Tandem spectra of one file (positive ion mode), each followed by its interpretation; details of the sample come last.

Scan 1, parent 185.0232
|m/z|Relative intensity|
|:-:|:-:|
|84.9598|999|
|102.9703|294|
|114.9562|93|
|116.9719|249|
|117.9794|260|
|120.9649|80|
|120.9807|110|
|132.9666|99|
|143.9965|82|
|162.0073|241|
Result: Reads as inorganic or metal-containing ion. Retention 3.5 min.

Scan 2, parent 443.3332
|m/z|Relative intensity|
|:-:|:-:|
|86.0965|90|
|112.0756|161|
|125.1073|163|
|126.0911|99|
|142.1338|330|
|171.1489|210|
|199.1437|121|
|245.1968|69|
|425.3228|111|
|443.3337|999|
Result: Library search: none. No formula scored well. Precursor loses H2O to 425.3228. Retention 5.6 min.

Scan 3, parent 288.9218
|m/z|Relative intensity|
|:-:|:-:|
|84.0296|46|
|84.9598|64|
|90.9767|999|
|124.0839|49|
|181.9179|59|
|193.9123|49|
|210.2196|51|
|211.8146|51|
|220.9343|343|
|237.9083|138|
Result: Reads as inorganic or metal-containing ion. Retention 3.3 min.

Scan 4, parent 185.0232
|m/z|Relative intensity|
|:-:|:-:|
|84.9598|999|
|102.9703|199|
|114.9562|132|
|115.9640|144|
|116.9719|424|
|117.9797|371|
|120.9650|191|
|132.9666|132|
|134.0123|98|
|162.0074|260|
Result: Reads as inorganic or metal-containing ion. Retention 5.3 min.

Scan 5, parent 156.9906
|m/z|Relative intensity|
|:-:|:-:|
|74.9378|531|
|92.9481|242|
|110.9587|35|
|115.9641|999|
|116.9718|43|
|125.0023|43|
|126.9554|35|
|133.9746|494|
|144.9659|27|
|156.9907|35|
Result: Reads as inorganic or metal-containing ion. Retention 4.6 min.

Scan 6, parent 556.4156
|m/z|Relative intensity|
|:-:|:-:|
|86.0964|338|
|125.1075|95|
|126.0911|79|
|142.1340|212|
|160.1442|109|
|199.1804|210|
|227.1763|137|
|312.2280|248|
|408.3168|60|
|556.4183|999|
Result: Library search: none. No formula scored well. Retention 5.5 min.

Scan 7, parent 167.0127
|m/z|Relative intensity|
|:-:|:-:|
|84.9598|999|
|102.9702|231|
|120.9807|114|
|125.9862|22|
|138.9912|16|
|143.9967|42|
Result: Reads as inorganic or metal-containing ion. Retention 5.8 min.

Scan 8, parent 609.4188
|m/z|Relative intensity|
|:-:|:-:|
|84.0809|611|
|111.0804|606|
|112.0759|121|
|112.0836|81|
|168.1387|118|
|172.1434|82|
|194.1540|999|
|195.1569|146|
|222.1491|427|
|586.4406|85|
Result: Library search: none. No formula scored well. Retention 5.1 min.

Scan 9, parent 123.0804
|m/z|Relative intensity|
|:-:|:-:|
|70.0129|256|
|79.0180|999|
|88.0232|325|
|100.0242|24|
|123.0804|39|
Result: C8H11O+; most likely C8H10O as [M+H]+. No structure assigned. Retention 3.9 min.
Fragment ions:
79.0180 = C5H3O+ loss of C3H8
123.0804 = C8H11O+ (precursor)
Chance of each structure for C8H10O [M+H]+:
4-Methylbenzyl alcohol, Cc1ccc(CO)cc1: 0.26
other: 0.74

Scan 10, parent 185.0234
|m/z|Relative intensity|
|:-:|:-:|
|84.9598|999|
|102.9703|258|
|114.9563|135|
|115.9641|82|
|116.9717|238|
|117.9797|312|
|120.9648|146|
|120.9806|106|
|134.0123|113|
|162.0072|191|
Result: Reads as inorganic or metal-containing ion. Retention 4.8 min.

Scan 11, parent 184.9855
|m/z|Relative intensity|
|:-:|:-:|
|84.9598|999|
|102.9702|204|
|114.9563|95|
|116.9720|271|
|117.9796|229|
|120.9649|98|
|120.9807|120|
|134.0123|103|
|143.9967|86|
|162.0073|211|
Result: Reads as inorganic or metal-containing ion. Retention 3.9 min.

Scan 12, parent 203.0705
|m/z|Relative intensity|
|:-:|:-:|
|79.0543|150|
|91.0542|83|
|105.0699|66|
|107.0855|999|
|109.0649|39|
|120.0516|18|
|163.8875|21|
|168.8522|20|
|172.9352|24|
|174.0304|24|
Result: Tentative composition C12H11O3+. Retention 3.9 min.

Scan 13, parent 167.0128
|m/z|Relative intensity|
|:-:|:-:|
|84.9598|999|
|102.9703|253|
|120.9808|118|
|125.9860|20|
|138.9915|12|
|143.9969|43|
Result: Reads as inorganic or metal-containing ion. Retention 3.2 min.

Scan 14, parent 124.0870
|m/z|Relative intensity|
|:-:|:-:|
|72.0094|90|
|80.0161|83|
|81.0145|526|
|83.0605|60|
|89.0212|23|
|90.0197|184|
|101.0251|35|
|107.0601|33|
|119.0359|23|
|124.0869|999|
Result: Tentative composition C6H10N3+. Retention 4.1 min.

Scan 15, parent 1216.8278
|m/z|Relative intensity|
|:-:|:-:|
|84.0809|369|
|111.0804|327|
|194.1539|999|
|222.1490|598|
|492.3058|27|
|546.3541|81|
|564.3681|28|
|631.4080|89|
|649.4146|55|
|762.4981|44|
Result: C62H110N11O13+; most likely C62H109N11O13 as [M+H]+. No structure assigned. Class: Peptidomimetics. Retention 4.3 min.
Fragment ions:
84.0809 = C5H10N+
111.0804 = C7H11O+
194.1539 = C12H20NO+
222.1490 = C13H20NO2+
Chance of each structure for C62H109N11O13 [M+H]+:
CCC(=O)CC(O)CC(C)CC(NC(=O)C1CC(C)CN1C(=O)C=CC(C)CC)C(=O)NC(C(=O)NC(C)(C)C(=O)NC(CC(C)C)C(=O)NC(CC(C)C)C(=O)NC(C)(C)C(=O)NC(C)(C)C(=O)NCCC(=O)N1CCN(C)CC1)C(O)C(C)C (in silico): 0.13
other: 0.87

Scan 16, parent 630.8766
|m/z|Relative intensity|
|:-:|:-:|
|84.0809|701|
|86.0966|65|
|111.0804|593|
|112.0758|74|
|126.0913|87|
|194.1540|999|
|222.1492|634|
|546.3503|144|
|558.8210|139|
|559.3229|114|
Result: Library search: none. No formula scored well. Retention 5.6 min.

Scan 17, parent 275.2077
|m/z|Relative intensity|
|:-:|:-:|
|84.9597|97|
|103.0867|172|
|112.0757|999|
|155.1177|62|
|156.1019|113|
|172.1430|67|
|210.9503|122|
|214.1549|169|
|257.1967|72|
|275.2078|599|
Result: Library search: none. Formula candidates: C12H27N4O3+ 0.86. If right, neutral C12H26N4O3, [M+H]+. Under C12H27N4O3+: fragment formulas: 257.1967 C12H25N4O2+, 214.1549 C10H20N3O2+, 156.1019 C8H14NO2+, 155.1177 C8H15N2O+, 112.0757 C6H10NO+, 103.0867 C4H11N2O+. Retention 5.0 min.

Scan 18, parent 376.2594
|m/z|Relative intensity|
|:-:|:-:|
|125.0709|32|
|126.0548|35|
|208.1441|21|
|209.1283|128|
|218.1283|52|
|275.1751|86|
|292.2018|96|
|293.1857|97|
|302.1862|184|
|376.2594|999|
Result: Tentatively CC(C)(C)C(=O)Nc1cc(NC(=O)C(C)(C)C)cc(NC(=O)C(C)(C)C)c1 or a related isomer (C21H33N3O3, [M+H]+). Class: Benzene and substituted derivatives. Retention 3.4 min.
Fragment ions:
125.0709 = C6H9N2O+
126.0548 = C6H8NO2+
208.1441 = C11H18N3O+
209.1283 = C11H17N2O2+
218.1283 = C12H16N3O+
275.1751 = C16H23N2O2+
292.2018 = C16H26N3O2+ loss of C5H8O
293.1857 = C16H25N2O3+ loss of C5H9N
302.1862 = C17H24N3O2+ loss of C4H10O
376.2594 = C21H34N3O3+ (precursor)
Chance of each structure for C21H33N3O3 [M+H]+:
CC(C)(C)C(=O)Nc1cc(NC(=O)C(C)(C)C)cc(NC(=O)C(C)(C)C)c1: 0.41
other: 0.59

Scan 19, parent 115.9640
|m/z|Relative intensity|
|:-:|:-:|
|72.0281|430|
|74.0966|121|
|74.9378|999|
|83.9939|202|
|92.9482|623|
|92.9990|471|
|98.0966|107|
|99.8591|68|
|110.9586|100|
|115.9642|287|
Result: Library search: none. No formula scored well. Retention 4.5 min.

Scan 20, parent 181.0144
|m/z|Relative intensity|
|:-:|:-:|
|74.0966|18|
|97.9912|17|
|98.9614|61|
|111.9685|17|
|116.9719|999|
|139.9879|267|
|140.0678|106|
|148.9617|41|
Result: Reads as inorganic or metal-containing ion. Retention 3.6 min.

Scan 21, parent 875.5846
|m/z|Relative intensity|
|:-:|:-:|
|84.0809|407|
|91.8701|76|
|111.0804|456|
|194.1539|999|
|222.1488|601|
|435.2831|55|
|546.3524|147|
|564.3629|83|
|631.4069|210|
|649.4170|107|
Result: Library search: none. No formula scored well. Retention 5.7 min.

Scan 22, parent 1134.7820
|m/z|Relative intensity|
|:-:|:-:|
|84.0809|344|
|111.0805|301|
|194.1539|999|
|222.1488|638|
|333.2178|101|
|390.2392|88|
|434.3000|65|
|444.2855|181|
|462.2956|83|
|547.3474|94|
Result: Tentatively CCC(C)C=CC(=O)N1CC(C)CC1C(=O)NC(CC(C)C)C(=O)NC(C(=O)NC(C)(C)C(=O)NC(CC(C)C)C(=O)NC(CC(C)C)C(=O)NC(C)(C)C(=O)NC(C)(C)C(=O)NCCC(=O)NC(C)CCCON)C(O)C(C)C or a related isomer (C57H103N11O12, [M+H]+). Class: Peptidomimetics. Retention 5.7 min.
Fragment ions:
84.0809 = C5H10N+
111.0805 = C7H11O+
194.1539 = C12H20NO+
222.1488 = C13H20NO2+
333.2178 = C19H29N2O3+
444.2855 = C25H38N3O4+
462.2956 = C25H40N3O5+
Chance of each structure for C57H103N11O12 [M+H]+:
CCC(C)C=CC(=O)N1CC(C)CC1C(=O)NC(CC(C)C)C(=O)NC(C(=O)NC(C)(C)C(=O)NC(CC(C)C)C(=O)NC(CC(C)C)C(=O)NC(C)(C)C(=O)NC(C)(C)C(=O)NCCC(=O)NC(C)CCCON)C(O)C(C)C: 0.13
CCC(C)C=CC(=O)N1CC(C)CC1C(=O)NC(CC(C)C)C(=O)NC(C(=O)NC(C)(C)C(=O)NC(CC(C)C)C(=O)NC(CC(C)C)C(=O)NC(C)(C)C(=O)NC(C)(C)C(=O)NCCC(=O)NC(C)C[N+](C)(C)[O-])C(O)C(C)C: 0.13
CCC(C)C=CC(=O)N1CC(C)CC1C(=O)NC(CC(C)C)C(=O)NC(C(=O)NC(C)(C)C(=O)NC(CC(C)C)C(=O)NC(CC(C)C)C(=O)NC(C)(C)C(=O)NC(C)(C)C(=O)NCCC(=O)N(O)C(C)CN(C)C)C(O)C(C)C: 0.03
CCC(C)C=CC(=O)N1CC(C)CC1C(=O)NC(CC(C)CO)C(=O)NC(C(=O)NC(C)(C)C(=O)NC(CC(C)C)C(=O)NC(CC(C)C)C(=O)NC(C)(C)C(=O)NC(C)(C)C(=O)NCCC(=O)NC(C)CN(C)C)C(O)C(C)C (in silico): 0.03
other: 0.68

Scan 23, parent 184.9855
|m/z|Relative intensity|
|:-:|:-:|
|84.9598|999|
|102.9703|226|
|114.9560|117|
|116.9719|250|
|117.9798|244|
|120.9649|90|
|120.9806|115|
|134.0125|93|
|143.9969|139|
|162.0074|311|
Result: Reads as inorganic or metal-containing ion. Retention 3.3 min.

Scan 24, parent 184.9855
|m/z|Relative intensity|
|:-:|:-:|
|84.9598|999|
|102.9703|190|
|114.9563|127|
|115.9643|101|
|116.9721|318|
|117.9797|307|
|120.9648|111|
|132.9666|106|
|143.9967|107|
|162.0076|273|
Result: Reads as inorganic or metal-containing ion. Retention 5.0 min.

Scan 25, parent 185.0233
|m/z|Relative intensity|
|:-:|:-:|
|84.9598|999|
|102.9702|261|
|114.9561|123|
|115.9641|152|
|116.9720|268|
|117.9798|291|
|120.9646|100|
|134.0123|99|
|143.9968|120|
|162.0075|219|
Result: Reads as inorganic or metal-containing ion. Retention 4.2 min.

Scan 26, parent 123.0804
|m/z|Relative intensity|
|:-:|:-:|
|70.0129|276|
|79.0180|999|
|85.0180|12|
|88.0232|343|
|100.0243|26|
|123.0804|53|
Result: C8H11O+; most likely C8H10O as [M+H]+. No structure assigned. Retention 5.4 min.
Fragment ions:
79.0180 = C5H3O+ loss of C3H8
123.0804 = C8H11O+ (precursor)
Chance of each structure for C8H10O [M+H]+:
4-Methylbenzyl alcohol, Cc1ccc(CO)cc1: 0.26
other: 0.74

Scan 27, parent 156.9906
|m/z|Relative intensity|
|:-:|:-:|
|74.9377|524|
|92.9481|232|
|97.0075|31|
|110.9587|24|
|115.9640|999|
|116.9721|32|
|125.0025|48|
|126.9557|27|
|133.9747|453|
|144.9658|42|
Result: Reads as inorganic or metal-containing ion. Retention 4.1 min.

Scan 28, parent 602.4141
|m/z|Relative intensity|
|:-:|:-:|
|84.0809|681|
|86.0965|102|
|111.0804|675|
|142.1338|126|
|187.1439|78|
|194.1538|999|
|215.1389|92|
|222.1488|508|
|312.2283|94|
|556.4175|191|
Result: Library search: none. No formula scored well. Retention 5.7 min.

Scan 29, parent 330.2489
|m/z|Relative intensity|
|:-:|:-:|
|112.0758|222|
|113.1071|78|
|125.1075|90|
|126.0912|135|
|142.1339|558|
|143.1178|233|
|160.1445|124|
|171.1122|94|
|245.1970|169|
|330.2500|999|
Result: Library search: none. No formula scored well. Retention 5.6 min.

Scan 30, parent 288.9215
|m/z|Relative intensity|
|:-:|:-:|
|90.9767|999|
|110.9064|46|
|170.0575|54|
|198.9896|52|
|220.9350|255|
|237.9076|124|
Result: Reads as inorganic or metal-containing ion. Retention 4.9 min.

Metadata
Mass spectrometer: Q Exactive
Material: leucinostatin A and B authentic standard
Method: Q Exactive, Scherzo column
Run type: standard
Title: Fungal symbiont annotation validation
MassIVE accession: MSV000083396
